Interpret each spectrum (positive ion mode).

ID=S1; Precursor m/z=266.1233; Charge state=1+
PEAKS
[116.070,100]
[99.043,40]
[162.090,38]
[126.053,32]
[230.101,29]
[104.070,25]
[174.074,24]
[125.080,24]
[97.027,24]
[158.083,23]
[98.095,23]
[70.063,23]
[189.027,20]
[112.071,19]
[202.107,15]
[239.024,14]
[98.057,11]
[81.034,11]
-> Ion formula C10H20NO7+; adduct and structure open. A better scan would help confirm this. It comes off at 1967 s.

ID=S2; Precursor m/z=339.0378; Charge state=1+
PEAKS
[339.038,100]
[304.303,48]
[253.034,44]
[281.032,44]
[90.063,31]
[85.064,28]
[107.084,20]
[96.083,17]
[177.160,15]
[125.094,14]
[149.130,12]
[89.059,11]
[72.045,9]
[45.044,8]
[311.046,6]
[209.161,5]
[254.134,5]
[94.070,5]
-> Fragments with one fitting formula: 89.059 C4H9O2+, 72.045 C3H6NO+. Commonly read as 89.059 (polyethylene glycol unit), though other structures fit. Formula: undetermined. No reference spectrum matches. It comes off at 1969 s.

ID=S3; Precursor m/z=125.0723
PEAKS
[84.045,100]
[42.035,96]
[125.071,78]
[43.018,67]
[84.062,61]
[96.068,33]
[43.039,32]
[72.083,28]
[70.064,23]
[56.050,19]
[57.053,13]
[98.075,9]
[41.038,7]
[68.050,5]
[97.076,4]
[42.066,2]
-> Fragments with one fitting formula: 68.050 C4H6N+, 56.050 C3H6N+, 43.018 C2H3O+, 42.035 C2H4N+, 41.038 C3H5+. Formula: undetermined. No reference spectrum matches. It comes off at 1983 s.

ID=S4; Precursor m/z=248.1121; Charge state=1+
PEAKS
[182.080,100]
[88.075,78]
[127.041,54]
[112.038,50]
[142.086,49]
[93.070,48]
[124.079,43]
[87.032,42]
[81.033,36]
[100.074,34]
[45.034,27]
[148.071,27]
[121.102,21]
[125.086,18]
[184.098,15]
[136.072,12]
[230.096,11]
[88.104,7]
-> Best ion formula, uncertain: C10H18NO6+. It comes off at 1995 s.
Fragment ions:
  45.034 = C2H5O+
  81.033 = C5H5O+
  88.075 = C4H10NO+
  93.070 = C7H9+
  127.041 = C9H5N+•
  142.086 = C7H12NO2+
  182.080 = C9H12NO3+
Candidates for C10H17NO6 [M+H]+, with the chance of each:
  Linamarin, CC(C)(C#N)OC1OC(CO)C(O)C(O)C1O: 10%
  CC(=O)N(C)C1C2OCC(CO)(O2)C(O)C1O: 6%
  none of these: 84%

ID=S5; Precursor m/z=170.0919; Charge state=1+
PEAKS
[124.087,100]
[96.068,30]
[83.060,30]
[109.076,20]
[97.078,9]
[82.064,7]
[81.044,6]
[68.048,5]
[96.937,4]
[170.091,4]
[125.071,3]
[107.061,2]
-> Likely 1-Methyl-L-histidine, Cn1cnc(CC(N)C(=O)O)c1 (C7H11N3O2, [M+H]+). Class: Carboxylic acids and derivatives. It comes off at 1998 s.
Fragment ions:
  81.044 = C4H5N2+ (piece *c1cn(C)cn1)
  83.060 = C4H7N2+ (piece *c1cn(C)cn1)
  109.076 = C6H9N2+
  124.087 = C6H10N3+
  170.091 = C7H12N3O2+ precursor
Candidates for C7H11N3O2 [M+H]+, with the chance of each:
  1-Methyl-L-histidine, Cn1cnc(CC(N)C(=O)O)c1: 88%
  none of these: 12%

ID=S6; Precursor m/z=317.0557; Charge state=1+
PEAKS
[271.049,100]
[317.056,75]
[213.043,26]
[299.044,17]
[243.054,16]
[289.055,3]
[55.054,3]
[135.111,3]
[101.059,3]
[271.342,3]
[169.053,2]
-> Mass differences fit H2O to 299.044, CH2O2 to 271.049, C2H2O3 to 243.054. Ranked ion formulas (unconfirmed): C10H13N4O6S+, score 0.18. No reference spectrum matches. It comes off at 1999 s.

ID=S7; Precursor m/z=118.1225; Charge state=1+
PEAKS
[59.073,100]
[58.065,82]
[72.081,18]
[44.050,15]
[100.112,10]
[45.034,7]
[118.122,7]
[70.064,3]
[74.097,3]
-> Likely N,N-Diethylethanolamine, CCN(CC)CCO (C6H15NO, [M+H]+). Class: Organonitrogen compounds. It comes off at 1999 s.
Fragment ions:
  44.050 = C2H6N+
  45.034 = C2H5O+
  58.065 = C3H8N+
  72.081 = C4H10N+
  100.112 = C6H14N+
  118.122 = C6H16NO+ precursor
Candidates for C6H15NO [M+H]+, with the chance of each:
  N,N-Diethylethanolamine, CCN(CC)CCO: 80%
  none of these: 20%

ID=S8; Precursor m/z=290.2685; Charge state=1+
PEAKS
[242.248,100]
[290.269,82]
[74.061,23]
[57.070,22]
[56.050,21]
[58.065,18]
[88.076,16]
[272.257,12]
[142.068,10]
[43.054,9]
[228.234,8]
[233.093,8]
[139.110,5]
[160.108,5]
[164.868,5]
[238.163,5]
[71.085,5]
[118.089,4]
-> Tentatively N,N-bis(2-hydroxyethyl)dodecan-1-amine oxide, CCCCCCCCCCCC[N+]([O-])(CCO)CCO or a related isomer (C16H35NO3, [M+H]+). Class: Organonitrogen compounds. It comes off at 2002 s.
Fragment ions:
  43.054 = C3H7+
  56.050 = C3H6N+
  57.070 = C4H9+
  58.065 = C3H8N+
  71.085 = C5H11+
  74.061 = C3H8NO+
  88.076 = C4H10NO+
  242.248 = C15H32NO+
  272.257 = C16H34NO2+
  290.269 = C16H36NO3+ precursor
Candidates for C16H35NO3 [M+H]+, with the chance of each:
  N,N-bis(2-hydroxyethyl)dodecan-1-amine oxide, CCCCCCCCCCCC[N+]([O-])(CCO)CCO: 29%
  none of these: 71%

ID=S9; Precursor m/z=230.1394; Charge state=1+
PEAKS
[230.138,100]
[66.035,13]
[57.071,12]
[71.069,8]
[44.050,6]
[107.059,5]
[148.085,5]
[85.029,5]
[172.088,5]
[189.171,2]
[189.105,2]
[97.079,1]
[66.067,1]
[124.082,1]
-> Ion formula C12H16N5+; adduct and structure open. A better scan would help confirm this. It comes off at 2003 s.

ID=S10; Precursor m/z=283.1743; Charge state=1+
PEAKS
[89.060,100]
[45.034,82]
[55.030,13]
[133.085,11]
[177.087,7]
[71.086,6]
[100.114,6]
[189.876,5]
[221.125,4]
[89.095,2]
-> Tentatively Hexaethylene glycol, OCCOCCOCCOCCOCCOCCO (C12H26O7, [M+H]+). Class: Organooxygen compounds. It comes off at 2015 s.
Fragment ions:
  45.034 = C2H5O+
  71.086 = C5H11+
  89.060 = C4H9O2+
  133.085 = C6H13O3+
Candidates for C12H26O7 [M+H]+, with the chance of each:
  Hexaethylene glycol, OCCOCCOCCOCCOCCOCCO: 68%
  none of these: 32%

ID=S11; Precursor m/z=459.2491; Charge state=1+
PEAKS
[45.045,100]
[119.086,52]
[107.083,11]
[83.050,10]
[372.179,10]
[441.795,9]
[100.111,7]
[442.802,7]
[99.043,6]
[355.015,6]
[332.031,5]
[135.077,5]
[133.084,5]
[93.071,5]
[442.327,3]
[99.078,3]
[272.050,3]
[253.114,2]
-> Fragments with one fitting formula: 119.086 C9H11+, 100.111 C6H14N+. Formula: undetermined. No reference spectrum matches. It comes off at 2027 s.

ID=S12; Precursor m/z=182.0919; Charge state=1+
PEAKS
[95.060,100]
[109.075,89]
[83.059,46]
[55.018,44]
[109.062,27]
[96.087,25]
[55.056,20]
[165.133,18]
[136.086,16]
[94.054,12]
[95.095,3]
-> Ion C8H12N3O2+, likely [M+H]+ of C8H11N3O2; structure open. Class: Carboxylic acids and derivatives. A better scan would help confirm this. It comes off at 2029 s.
Fragment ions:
  55.018 = C3H3O+
  95.060 = C5H7N2+
  109.075 = C6H9N2+
Candidates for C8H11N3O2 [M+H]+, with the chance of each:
  CC1NC(C(=O)O)Cc2[nH]cnc21: 32%
  CC1(C(=O)O)Cc2nc[nH]c2CN1: 9%
  CC1(C(=O)O)NCCc2[nH]cnc21: 3%
  Cn1cnc2c1CC(C(=O)O)NC2: 3%
  none of these: 53%

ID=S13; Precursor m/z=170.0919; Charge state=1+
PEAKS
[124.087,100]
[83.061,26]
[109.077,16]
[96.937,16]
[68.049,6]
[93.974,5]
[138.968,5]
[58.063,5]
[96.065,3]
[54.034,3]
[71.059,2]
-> Likely 1-Methyl-L-histidine, Cn1cnc(CC(N)C(=O)O)c1 (C7H11N3O2, [M+H]+). Class: Carboxylic acids and derivatives. It comes off at 2031 s.
Fragment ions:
  68.049 = C4H6N+
  83.061 = C4H7N2+ (piece *c1cn(C)cn1)
  109.077 = C6H9N2+
  124.087 = C6H10N3+
Candidates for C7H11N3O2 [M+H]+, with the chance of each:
  1-Methyl-L-histidine, Cn1cnc(CC(N)C(=O)O)c1: 85%
  none of these: 15%

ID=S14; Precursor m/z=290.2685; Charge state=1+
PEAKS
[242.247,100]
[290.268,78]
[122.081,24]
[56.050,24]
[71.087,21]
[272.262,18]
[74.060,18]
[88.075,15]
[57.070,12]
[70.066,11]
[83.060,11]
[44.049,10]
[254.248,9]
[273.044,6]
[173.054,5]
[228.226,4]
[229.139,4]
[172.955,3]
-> Tentatively N,N-bis(2-hydroxyethyl)dodecan-1-amine oxide, CCCCCCCCCCCC[N+]([O-])(CCO)CCO or a related isomer (C16H35NO3, [M+H]+). Class: Organonitrogen compounds. It comes off at 2034 s.
Fragment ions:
  44.049 = C2H6N+
  56.050 = C3H6N+
  57.070 = C4H9+
  74.060 = C3H8NO+
  88.075 = C4H10NO+
  122.081 = C4H12NO3+
  242.247 = C15H32NO+
  254.248 = C16H32NO+
  290.268 = C16H36NO3+ precursor
Candidates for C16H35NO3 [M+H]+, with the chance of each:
  N,N-bis(2-hydroxyethyl)dodecan-1-amine oxide, CCCCCCCCCCCC[N+]([O-])(CCO)CCO: 38%
  none of these: 62%

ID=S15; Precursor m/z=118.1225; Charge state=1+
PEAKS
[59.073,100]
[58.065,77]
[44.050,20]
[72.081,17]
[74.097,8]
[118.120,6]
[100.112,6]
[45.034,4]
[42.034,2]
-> Likely N,N-Diethylethanolamine, CCN(CC)CCO (C6H15NO, [M+H]+). Class: Organonitrogen compounds. It comes off at 2035 s.
Fragment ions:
  44.050 = C2H6N+
  45.034 = C2H5O+
  58.065 = C3H8N+
  72.081 = C4H10N+
  74.097 = C4H12N+
  100.112 = C6H14N+
Candidates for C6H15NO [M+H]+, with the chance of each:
  N,N-Diethylethanolamine, CCN(CC)CCO: 80%
  none of these: 20%

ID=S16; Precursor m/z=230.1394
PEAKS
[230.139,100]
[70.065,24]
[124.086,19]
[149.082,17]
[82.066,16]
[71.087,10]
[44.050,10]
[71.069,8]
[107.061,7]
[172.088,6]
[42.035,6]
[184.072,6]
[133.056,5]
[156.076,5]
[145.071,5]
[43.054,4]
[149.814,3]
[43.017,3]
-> Ion formula C12H16N5+; adduct and structure open. A better scan would help confirm this. It comes off at 2037 s.

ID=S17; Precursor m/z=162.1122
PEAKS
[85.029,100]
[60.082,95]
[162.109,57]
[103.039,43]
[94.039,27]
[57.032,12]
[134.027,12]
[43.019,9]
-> Mass differences fit C3H9N to 103.039. Fragments with one fitting formula: 103.039 C4H7O3+. Formula: undetermined. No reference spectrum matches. It comes off at 2038 s.

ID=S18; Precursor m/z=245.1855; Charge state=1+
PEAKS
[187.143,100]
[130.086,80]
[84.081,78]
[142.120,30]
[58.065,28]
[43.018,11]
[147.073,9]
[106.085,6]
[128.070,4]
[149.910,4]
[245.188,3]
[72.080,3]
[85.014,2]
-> Ion C12H25N2O3+, likely [M+H]+ of C12H24N2O3; structure open. Class: Carboxylic acids and derivatives. It comes off at 2053 s.
Fragment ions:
  43.018 = C2H3O+
  58.065 = C3H8N+
  84.081 = C5H10N+
  130.086 = C6H12NO2+
  245.188 = C12H25N2O3+ precursor
Candidates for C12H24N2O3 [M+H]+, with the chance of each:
  CC(=O)CC(C)(C)NCCCCC(N)C(=O)O (in silico): 13%
  none of these: 87%

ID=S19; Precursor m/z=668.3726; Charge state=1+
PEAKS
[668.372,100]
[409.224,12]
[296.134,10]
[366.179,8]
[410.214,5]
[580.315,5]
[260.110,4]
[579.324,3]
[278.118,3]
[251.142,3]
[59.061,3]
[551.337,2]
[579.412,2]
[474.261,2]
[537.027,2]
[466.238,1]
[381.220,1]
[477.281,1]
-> Ion C29H50N9O9+, likely [M+H]+ of C29H49N9O9; structure open. Class: Polypeptides. A better scan would help confirm this. It comes off at 2053 s.
Fragment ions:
  59.061 = C2H7N2+
  251.142 = C18H19O+
  260.110 = C7H14N7O4+
  551.337 = C23H47N6O9+
  579.324 = C26H43N8O7+
  668.372 = C29H50N9O9+ precursor

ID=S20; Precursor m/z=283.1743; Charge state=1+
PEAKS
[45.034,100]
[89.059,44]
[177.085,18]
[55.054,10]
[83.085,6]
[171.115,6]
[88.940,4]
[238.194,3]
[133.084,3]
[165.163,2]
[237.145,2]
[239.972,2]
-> Tentatively Hexaethylene glycol, OCCOCCOCCOCCOCCOCCO (C12H26O7, [M+H]+). Class: Organooxygen compounds. It comes off at 2057 s.
Fragment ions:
  45.034 = C2H5O+
  55.054 = C4H7+
  83.085 = C6H11+
  89.059 = C4H9O2+
Candidates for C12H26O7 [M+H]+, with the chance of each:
  Hexaethylene glycol, OCCOCCOCCOCCOCCOCCO: 68%
  none of these: 32%

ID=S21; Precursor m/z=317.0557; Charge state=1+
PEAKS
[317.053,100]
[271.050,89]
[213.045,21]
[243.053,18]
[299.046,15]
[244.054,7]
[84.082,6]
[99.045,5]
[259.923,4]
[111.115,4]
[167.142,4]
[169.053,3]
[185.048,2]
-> Mass differences fit H2O to 299.046, CH2O2 to 271.050. Fragments with one fitting formula: 99.045 C5H7O2+. Ranked ion formulas (unconfirmed): C12H15Cl2N4O2+, score 0.22. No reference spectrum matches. It comes off at 2063 s.

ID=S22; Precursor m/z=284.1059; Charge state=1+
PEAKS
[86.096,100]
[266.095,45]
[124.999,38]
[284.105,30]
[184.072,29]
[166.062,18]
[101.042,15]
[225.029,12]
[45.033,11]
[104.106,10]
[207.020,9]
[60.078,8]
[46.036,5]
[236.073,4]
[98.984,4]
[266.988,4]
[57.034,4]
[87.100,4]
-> Mass differences fit H2O to 266.095. Ranked ion formulas (unconfirmed): C12H18N3O3S+, score 0.80. The first would be C12H17N3O3S as [M+H]+. If C12H18N3O3S+: main product ions: 266.095 C12H16N3O2S+, 184.072 C7H10N3O3+, 124.999 C4HN2O3+, 101.042 C5H9S+, 86.096 C5H12N+, 45.033 C2H5O+. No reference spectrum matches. It comes off at 2083 s.

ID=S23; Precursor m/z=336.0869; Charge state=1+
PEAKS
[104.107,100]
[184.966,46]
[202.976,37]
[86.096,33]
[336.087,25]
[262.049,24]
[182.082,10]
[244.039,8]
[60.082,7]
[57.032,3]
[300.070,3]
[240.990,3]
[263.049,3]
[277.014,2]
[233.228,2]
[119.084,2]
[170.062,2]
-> Fragments with one fitting formula: 104.107 C5H14NO+, 86.096 C5H12N+. Commonly read as 104.107 (choline), 86.096 (leucine or isoleucine immonium), though other structures fit. Ranked ion formulas (unconfirmed): C14H19NNaO5S+, score 0.09. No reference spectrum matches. It comes off at 2088 s.

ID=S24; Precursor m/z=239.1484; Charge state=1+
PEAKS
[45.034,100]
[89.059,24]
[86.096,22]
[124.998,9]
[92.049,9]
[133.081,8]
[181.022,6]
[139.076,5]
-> Fragments with one fitting formula: 92.049 C6H6N+, 89.059 C4H9O2+, 86.096 C5H12N+, 45.034 C2H5O+. Commonly read as 89.059 (polyethylene glycol unit), 86.096 (leucine or isoleucine immonium), though other structures fit. Formula: undetermined. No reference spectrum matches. It comes off at 2093 s.

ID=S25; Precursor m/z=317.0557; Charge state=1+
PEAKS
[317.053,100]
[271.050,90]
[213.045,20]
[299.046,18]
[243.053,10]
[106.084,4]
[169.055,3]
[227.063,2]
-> Mass differences fit H2O to 299.046, CH2O2 to 271.050. Ranked ion formulas (unconfirmed): C13H14N2NaO4S+, score 0.18. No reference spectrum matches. It comes off at 2097 s.

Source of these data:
Organism or sample type: Homo sapiens
MS platform: 6545 Q-TOF LC/MS
Dose: 8 uL injection
Project: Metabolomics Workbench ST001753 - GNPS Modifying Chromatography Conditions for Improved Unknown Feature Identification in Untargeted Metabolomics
